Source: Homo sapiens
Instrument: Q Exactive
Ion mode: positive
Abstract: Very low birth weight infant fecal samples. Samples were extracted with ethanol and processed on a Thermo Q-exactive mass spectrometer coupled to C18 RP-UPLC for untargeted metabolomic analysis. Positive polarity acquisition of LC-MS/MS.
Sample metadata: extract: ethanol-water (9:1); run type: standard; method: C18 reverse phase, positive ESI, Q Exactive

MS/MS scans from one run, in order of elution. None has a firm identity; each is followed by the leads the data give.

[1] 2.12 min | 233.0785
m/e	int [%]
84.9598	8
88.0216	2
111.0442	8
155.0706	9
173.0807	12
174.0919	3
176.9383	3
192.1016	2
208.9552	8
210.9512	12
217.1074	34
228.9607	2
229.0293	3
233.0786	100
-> Likely inorganic or metal-containing ion. A better scan would help confirm this. Estimated probability 0.78.

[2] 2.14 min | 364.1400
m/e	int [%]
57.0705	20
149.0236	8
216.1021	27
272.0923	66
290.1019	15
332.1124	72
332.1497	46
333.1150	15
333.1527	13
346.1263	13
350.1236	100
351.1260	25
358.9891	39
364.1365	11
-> Mass differences fit CH4O to 332.1124. Ranked ion formulas (unconfirmed): C18H22NO7+ (score 0.88, explains 73%); C16H23NNaO7+ (score 0.09, explains 79%). If right, neutral C18H21NO7, [M+H]+. If C18H22NO7+: assigned ions: 350.1236 C17H20NO7+, 346.1263 C18H20NO6+, 332.1124 C17H18NO6+, 290.1019 C15H16NO5+, 272.0923 C15H14NO4+, 216.1021 C13H14NO2+, 149.0236 C8H5O3+, 57.0705 C4H9+.

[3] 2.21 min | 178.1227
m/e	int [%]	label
58.0656	16	C3H8N+ (loss of C8H8O)
59.0734	2
73.0288	4
88.0215	2
91.0543	9	C7H7+ (loss of C4H9NO)
105.0335	7	C7H5O+ (loss of C4H11N)
119.0492	45	C8H7O+ (loss of C3H9N)
120.0526	4
128.9505	4
135.9455	2
146.9615	2
149.0124	2
155.9746	2
178.1227	100	precursor
-> Likely formula C11H16NO ([M]+, ion C11H16NO+). Estimated probability 0.84.
Structure candidates for C11H16NO [M]+, most likely first: trimethyl(phenacyl)azanium, C[N+](C)(C)CC(=O)c1ccccc1, p=53% | not listed, p=47%

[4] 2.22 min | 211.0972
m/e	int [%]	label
88.9527	7
105.0335	56	C7H5O+ (loss of C4H10O3)
106.0368	5
147.9898	3
149.0598	100	C9H9O2+ (loss of C2H6O2)
150.0632	13
152.0061	4
168.0766	6
-> [M+H]+ of C11H14O4; a weak lead is 2-(2-Hydroxyethoxy)ethyl benzoate, O=C(OCCOCCO)c1ccccc1 or something close to it. Likely class: Benzene and substituted derivatives. Estimated probability 0.52.
Structure candidates for C11H14O4 [M+H]+, most likely first: 2-(2-Hydroxyethoxy)ethyl benzoate, O=C(OCCOCCO)c1ccccc1, p=44% | not listed, p=56%

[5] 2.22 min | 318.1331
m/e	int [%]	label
149.0603	5	C9H9O2+ (loss of C8H11NO3)
150.0635	9
151.0653	4
163.0994	13
164.1066	4
200.1072	3
228.1016	5	C14H14NO2+ (loss of C3H6O3)
272.0911	68	C15H14NO4+ (loss of C2H6O)
273.0954	13
290.1019	100	C15H16NO5+ (loss of C2H4)
290.1351	4
291.1048	16
318.1332	76	precursor
-> Likely formula C17H19NO5 ([M+H]+, ion C17H20NO5+). Estimated probability 0.88.

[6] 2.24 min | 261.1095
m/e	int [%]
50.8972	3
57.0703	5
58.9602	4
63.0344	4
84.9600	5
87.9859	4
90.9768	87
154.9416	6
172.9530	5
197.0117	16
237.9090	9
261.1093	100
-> Ion formula C13H18NaO4+; adduct and structure open. This ion alone may not settle the call.

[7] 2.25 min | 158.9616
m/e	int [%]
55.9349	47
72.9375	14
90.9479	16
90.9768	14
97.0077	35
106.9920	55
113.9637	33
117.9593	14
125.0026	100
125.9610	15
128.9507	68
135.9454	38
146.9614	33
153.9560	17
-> Likely inorganic or metal-containing ion. Estimated probability 0.80.

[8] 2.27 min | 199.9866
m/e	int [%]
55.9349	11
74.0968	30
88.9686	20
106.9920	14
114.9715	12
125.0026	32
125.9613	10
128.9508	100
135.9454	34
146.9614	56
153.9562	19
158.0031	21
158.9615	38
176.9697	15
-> Likely inorganic or metal-containing ion. Estimated probability 0.80.

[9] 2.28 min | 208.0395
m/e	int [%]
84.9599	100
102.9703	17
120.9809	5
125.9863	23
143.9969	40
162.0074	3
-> Likely calcium adduct ion: CaC7H10N3O2+. Estimated probability 0.80.

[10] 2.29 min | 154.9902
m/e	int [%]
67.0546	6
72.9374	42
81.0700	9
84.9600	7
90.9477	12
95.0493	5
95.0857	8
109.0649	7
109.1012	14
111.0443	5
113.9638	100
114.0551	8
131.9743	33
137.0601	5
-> Likely iron adduct ion: FeC4H7N2O+. Estimated probability 0.96.

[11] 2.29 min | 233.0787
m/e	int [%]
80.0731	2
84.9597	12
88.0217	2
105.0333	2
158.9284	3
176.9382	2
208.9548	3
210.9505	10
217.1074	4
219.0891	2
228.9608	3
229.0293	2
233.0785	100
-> Likely inorganic or metal-containing ion. A better scan would help confirm this. Estimated probability 0.78.

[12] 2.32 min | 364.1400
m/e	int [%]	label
57.0705	3
90.9768	8
149.0237	8	C8H5O3+
188.1077	4	C12H14NO+ (loss of C6H8O6)
189.1148	25
216.1021	100	C13H14NO2+ (loss of C5H8O5)
217.1083	24
218.1168	8	C13H16NO2+ (loss of C5H6O5)
290.1030	8	C15H16NO5+ (loss of C3H6O2)
364.1390	14	precursor
-> Tentative composition C18H22NO7+. A better scan would help confirm this. Estimated probability 0.71.

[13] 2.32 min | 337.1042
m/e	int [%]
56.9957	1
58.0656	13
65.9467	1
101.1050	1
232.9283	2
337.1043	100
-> Low-mass fragments fit 58.0656 C3H8N+. Ranked ion formulas (unconfirmed): C15H17N2O7+ (score 0.09, explains 59%).

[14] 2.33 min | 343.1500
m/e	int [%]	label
89.0599	5
105.0335	64	C7H5O+
106.0371	5
163.0754	100	C10H11O2+ (loss of C10H12O3)
164.0791	10
-> [M+H]+ of C20H22O5; best candidate, uncertain: Di(propylene glycol) dibenzoate, CC(COCC(C)OC(=O)c1ccccc1)OC(=O)c1ccccc1. Likely class: Benzene and substituted derivatives. Estimated probability 0.61.
Structure candidates for C20H22O5 [M+H]+, most likely first: Di(propylene glycol) dibenzoate, CC(COCC(C)OC(=O)c1ccccc1)OC(=O)c1ccccc1, p=61% | 2-(2-benzoyloxypropoxy)propyl benzoate, CC(COC(=O)c1ccccc1)OCC(C)OC(=O)c1ccccc1, p=11% | 3-(3-benzoyloxypropoxy)propyl benzoate, O=C(OCCCOCCCOC(=O)c1ccccc1)c1ccccc1, p=10% | 2-(1-benzoyloxypropan-2-yloxy)propyl benzoate, CC(COC(=O)c1ccccc1)OC(C)COC(=O)c1ccccc1, p=9% | not listed, p=9%

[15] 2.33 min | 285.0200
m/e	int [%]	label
89.0599	3
92.0494	17	C6H6N+ (*c1ccc(N)cc1)
108.0445	30	C6H6NO+ (loss of C4H4ClN3OS)
156.0114	100	C6H6NO2S+ (*S(=O)(=O)c1ccc(N)cc1)
157.0147	3
197.0122	17
215.0234	4
220.0290	3
239.1490	3
267.1132	10
285.0203	11	precursor
-> [M+H]+ of C10H9ClN4O2S, probably Sulfachloropyridazine, Nc1ccc(S(=O)(=O)Nc2ccc(Cl)nn2)cc1. Likely class: Benzene and substituted derivatives. Estimated probability 0.88.
Structure candidates for C10H9ClN4O2S [M+H]+, most likely first: Sulfachloropyridazine, Nc1ccc(S(=O)(=O)Nc2ccc(Cl)nn2)cc1, p=88% | Sulfaclozine, Nc1ccc(S(=O)(=O)Nc2cncc(Cl)n2)cc1, p=4% | not listed, p=8%

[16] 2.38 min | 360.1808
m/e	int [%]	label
90.9763	4
105.0336	35	C7H5O+
149.0596	12	C9H9O2+
163.0754	100	C10H11O2+ (loss of C10H15NO3)
164.0789	13
206.9289	5
296.8844	3
332.0757	22
-> [M+NH4]+ of C20H22O5; best candidate, uncertain: Di(propylene glycol) dibenzoate, CC(COCC(C)OC(=O)c1ccccc1)OC(=O)c1ccccc1. Estimated probability 0.61.
Structure candidates for C20H22O5 [M+NH4]+, most likely first: Di(propylene glycol) dibenzoate, CC(COCC(C)OC(=O)c1ccccc1)OC(=O)c1ccccc1, p=61% | 2-(2-benzoyloxypropoxy)propyl benzoate, CC(COC(=O)c1ccccc1)OCC(C)OC(=O)c1ccccc1, p=14% | 2-(1-benzoyloxypropan-2-yloxy)propyl benzoate, CC(COC(=O)c1ccccc1)OC(C)COC(=O)c1ccccc1, p=6% | 3-(3-benzoyloxypropoxy)propyl benzoate, O=C(OCCCOCCCOC(=O)c1ccccc1)c1ccccc1, p=4% | not listed, p=15%

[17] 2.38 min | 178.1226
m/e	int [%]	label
58.0656	18	C3H8N+ (loss of C8H8O)
59.0496	2	C3H7O+ (loss of C8H9N)
59.0735	2
73.0286	4
88.0216	2
91.0542	10	C7H7+ (loss of C4H9NO)
105.0336	7	C7H5O+ (loss of C4H11N)
119.0492	43	C8H7O+ (loss of C3H9N)
120.0526	4
128.9507	3
146.9613	2
149.0122	1
155.9749	2
178.1227	100	precursor
-> Likely formula C11H16NO ([M]+, ion C11H16NO+). Estimated probability 0.84.
Structure candidates for C11H16NO [M]+, most likely first: trimethyl(phenacyl)azanium, C[N+](C)(C)CC(=O)c1ccccc1, p=53% | not listed, p=47%

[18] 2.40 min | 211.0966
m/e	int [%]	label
80.9481	3
88.9527	10
105.0336	54	C7H5O+ (loss of C4H10O3)
106.0369	5
147.9897	4
149.0598	100	C9H9O2+ (loss of C2H6O2)
150.0633	11
152.0066	3
168.0769	6
178.0863	29
179.0896	3
-> [M+H]+ of C11H14O4; best candidate, uncertain: 2-(2-Hydroxyethoxy)ethyl benzoate, O=C(OCCOCCO)c1ccccc1. Likely class: Benzene and substituted derivatives. A better scan would help confirm this. Estimated probability 0.69.
Structure candidates for C11H14O4 [M+H]+, most likely first: 2-(2-Hydroxyethoxy)ethyl benzoate, O=C(OCCOCCO)c1ccccc1, p=69% | not listed, p=31%

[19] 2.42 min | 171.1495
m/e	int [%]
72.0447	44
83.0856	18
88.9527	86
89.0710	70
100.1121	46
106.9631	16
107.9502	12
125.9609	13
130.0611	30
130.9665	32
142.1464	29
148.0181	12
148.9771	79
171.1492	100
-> Likely formula C9H18N2O ([M+H]+, ion C9H19N2O+).

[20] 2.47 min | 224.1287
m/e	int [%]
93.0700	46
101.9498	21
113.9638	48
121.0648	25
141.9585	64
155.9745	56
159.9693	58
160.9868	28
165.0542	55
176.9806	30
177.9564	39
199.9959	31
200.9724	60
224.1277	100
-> Tentative composition C12H18NO3+. A better scan would help confirm this. Much of the strong signal is not assigned to this ion.

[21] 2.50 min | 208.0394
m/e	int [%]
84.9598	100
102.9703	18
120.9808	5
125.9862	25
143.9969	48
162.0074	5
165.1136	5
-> Likely calcium adduct ion: CaC7H10N3O2+. Estimated probability 0.80.

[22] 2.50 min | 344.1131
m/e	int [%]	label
105.0336	61	C7H5O+
106.0368	6
163.0754	100	C10H11O2+ (loss of C8H7NO4)
164.0786	11
298.0710	12	C16H12NO5+ (loss of C2H6O)
316.0815	78	C16H14NO6+ (loss of C2H4)
317.0846	17
-> Likely formula C18H17NO6 ([M+H]+, ion C18H18NO6+). A better scan would help confirm this. Estimated probability 0.72.

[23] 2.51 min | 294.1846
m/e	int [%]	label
58.0656	39	C3H8N+ dimethyliminium
84.0809	14	C5H10N+
90.9765	3
117.0701	5	C9H9+ (loss of C11H15NO)
191.0853	12	C15H11+ (loss of C5H13NO)
193.1012	12	C15H13+ (loss of C5H11NO)
205.1013	9	C16H13+ (loss of C4H11NO)
216.0935	20
231.1169	36	C18H15+ (loss of C2H9NO)
232.1208	8
233.1325	5	C18H17+ (loss of C2H7NO)
276.1743	100	C20H22N+ (loss of H2O)
277.1777	23
294.1847	44	precursor
-> [M+H]+ of C20H23NO, probably E-10-Hydroxyamitriptyline, CN(C)CCC=C1c2ccccc2CC(O)c2ccccc21. Likely class: Dibenzocycloheptenes. Estimated probability 0.73.
Structure candidates for C20H23NO [M+H]+, most likely first: E-10-Hydroxyamitriptyline, CN(C)CCC=C1c2ccccc2CC(O)c2ccccc21, p=73% | CN(C)CCCC1(O)c2ccccc2C=Cc2ccccc21, p=5% | not listed, p=22%

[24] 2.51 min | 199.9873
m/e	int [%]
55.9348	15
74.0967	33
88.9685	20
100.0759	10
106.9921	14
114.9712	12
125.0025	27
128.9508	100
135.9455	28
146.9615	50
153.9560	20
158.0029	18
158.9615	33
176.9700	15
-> Likely inorganic or metal-containing ion. Estimated probability 0.80.

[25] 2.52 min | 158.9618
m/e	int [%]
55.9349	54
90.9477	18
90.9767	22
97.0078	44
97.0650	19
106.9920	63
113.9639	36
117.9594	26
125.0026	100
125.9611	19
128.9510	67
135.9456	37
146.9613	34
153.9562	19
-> Likely inorganic or metal-containing ion. Estimated probability 0.80.

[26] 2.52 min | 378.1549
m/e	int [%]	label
178.0867	14	C10H12NO2+
204.1025	12	C12H14NO2+ (loss of C7H10O5)
228.1023	28	C14H14NO2+ (loss of C5H10O5)
256.0972	9	C15H14NO3+ (loss of C4H10O4)
260.1278	14	C15H18NO3+ (loss of C4H6O4)
272.0913	23	C15H14NO4+ (loss of C4H10O3)
300.0872	12	C16H14NO5+ (loss of C3H10O2)
304.1166	29	C16H18NO5+ (loss of C3H6O2)
318.1328	27	C17H20NO5+ (loss of C2H4O2)
332.1127	25	C17H18NO6+ (loss of C2H6O)
350.1228	23	C17H20NO7+ (loss of C2H4)
350.1604	100	C18H24NO6+ (loss of CO)
351.1635	26
378.1547	28	precursor
-> Likely formula C19H23NO7 ([M+H]+, ion C19H24NO7+). Estimated probability 0.89.

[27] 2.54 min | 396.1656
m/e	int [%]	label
176.1076	27	C11H14NO+
188.1072	4	C12H14NO+
194.0807	8	C10H12NO3+
204.1023	57	C12H14NO2+ (loss of C7H12O6)
205.1063	8
222.1131	28	C12H16NO3+ (loss of C7H10O5)
232.0969	12	C13H14NO3+ (loss of C6H12O5)
250.1076	16	C13H16NO4+ (loss of C6H10O4)
318.0986	10	C16H16NO6+ (loss of C3H10O2)
350.0940	27
364.1393	52	C18H22NO7+ (loss of CH4O)
365.1430	11
378.1558	12	C19H24NO7+ (loss of H2O)
396.1657	100	precursor
-> Tentative composition C19H26NO8+. This ion alone may not settle the call. Estimated probability 0.77.

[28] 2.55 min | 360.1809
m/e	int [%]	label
105.0337	38	C7H5O+
149.0598	4	C9H9O2+
163.0756	100	C10H11O2+ (loss of C10H15NO3)
164.0791	11
286.0707	10
314.0647	24
314.1018	15
332.0757	41
333.0801	11
-> Likely formula C20H22O5 ([M+NH4]+, ion C20H26NO5+). Likely class: Benzene and substituted derivatives. Estimated probability 0.85.
Structure candidates for C20H22O5 [M+NH4]+, most likely first: Di(propylene glycol) dibenzoate, CC(COCC(C)OC(=O)c1ccccc1)OC(=O)c1ccccc1, p=27% | 3-(3-benzoyloxypropoxy)propyl benzoate, O=C(OCCCOCCCOC(=O)c1ccccc1)c1ccccc1, p=14% | 2-(2-benzoyloxypropoxy)propyl benzoate, CC(COC(=O)c1ccccc1)OCC(C)OC(=O)c1ccccc1, p=13% | 2-(1-benzoyloxypropan-2-yloxy)propyl benzoate, CC(COC(=O)c1ccccc1)OC(C)COC(=O)c1ccccc1, p=6% | 1-(1-benzoyloxypropoxy)propyl benzoate, CCC(OC(=O)c1ccccc1)OC(CC)OC(=O)c1ccccc1, p=4% | not listed, p=36%

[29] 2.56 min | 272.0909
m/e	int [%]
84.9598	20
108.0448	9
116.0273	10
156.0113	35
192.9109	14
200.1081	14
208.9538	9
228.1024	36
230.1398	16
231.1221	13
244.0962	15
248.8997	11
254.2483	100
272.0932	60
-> Tentative composition C15H14NO4+. A better scan would help confirm this. Much of the strong signal is not assigned to this ion.
